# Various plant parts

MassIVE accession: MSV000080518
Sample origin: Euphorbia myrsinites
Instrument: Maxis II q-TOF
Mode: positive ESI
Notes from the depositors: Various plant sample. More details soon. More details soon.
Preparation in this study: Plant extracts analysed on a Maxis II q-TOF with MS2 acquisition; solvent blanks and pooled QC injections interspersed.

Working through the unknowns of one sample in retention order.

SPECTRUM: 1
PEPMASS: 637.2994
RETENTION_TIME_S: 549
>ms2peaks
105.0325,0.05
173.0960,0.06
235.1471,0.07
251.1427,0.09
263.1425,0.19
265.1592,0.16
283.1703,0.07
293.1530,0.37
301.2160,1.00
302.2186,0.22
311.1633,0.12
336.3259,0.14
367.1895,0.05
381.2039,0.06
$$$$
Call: Fragment formulas: 301.2160 C20H29O2+, 293.1530 C20H21O2+, 263.1425 C19H19O+. Ion formula probably C36H45O10+. Confidence 0.50.

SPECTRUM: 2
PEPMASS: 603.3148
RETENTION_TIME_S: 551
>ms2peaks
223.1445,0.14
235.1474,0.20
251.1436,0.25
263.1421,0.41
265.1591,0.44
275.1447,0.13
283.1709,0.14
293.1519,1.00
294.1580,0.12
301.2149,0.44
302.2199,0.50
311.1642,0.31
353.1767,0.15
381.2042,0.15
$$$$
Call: Ion C33H47O10+, likely [M+H]+ of C33H46O10; structure open. Confidence 0.70.

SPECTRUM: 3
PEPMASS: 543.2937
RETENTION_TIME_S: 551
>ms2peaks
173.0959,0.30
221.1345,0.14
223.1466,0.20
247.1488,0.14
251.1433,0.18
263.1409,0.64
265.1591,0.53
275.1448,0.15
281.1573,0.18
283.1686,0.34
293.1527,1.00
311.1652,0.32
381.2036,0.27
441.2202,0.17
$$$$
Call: Not annotated.

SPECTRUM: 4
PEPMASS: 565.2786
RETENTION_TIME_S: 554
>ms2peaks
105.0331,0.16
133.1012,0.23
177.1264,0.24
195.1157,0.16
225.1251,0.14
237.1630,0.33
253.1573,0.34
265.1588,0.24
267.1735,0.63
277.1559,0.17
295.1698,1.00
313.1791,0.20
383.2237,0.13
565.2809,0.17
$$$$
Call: Ion formula probably C33H41O8+. Confidence 0.53.

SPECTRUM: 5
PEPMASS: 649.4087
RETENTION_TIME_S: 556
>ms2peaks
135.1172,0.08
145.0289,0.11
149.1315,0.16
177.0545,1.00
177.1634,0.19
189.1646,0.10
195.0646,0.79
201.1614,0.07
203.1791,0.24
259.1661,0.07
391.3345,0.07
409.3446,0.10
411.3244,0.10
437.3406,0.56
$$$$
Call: [M+H]+ of C40H56O7; a weak lead is Eucalyptolic acid, COc1cc(C=CC(=O)OC2C(O)CC3(C)C(CCC4(C)C3CC=C3C5CC(C)(C)CCC5(C(=O)O)CCC34C)C2(C)C)ccc1O or something close to it. Confidence 0.52.

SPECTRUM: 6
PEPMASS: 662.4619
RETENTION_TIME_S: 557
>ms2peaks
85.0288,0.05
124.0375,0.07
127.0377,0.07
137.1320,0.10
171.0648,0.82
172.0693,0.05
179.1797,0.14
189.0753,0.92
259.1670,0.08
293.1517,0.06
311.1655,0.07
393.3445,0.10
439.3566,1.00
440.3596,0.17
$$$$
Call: Fragment formulas: 439.3566 C30H47O2+, 189.0753 C8H13O5+, 171.0648 C8H11O4+. Ion formula probably C38H64NO8+. Confidence 0.57.

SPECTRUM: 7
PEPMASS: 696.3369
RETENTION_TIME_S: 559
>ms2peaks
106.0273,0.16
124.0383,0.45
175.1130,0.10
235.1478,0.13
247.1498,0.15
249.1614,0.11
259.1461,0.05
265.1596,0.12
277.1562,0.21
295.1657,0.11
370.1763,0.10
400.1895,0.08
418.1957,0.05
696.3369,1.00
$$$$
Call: Peaks explained: 277.1562 C20H21O+, 235.1478 C18H19+, 124.0383 C6H6NO2+, 106.0273 C6H4NO+. Ion C38H50NO11+, likely [M+H]+ of C38H49NO11; structure open. Class: Carboxylic acids and derivatives. Confidence 0.74.
Candidates for C38H49NO11 [M+H]+, with the chance of each: C=C(C)C1C=CC(OC(=O)c2cccnc2)C23COC(C)(C(OC(C)=O)C4(OC(C)=O)CC(C)C(OC(=O)CCC)C4C2OC(=O)CCC)C13 (in silico): 0.12 | something else: 0.88

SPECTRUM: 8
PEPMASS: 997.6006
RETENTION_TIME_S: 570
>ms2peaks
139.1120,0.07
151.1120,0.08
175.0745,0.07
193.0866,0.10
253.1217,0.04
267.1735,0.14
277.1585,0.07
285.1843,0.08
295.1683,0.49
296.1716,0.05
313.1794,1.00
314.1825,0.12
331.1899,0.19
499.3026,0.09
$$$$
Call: Fragments with one fitting formula: 151.1120 C10H15O+, 139.1120 C9H15O+.
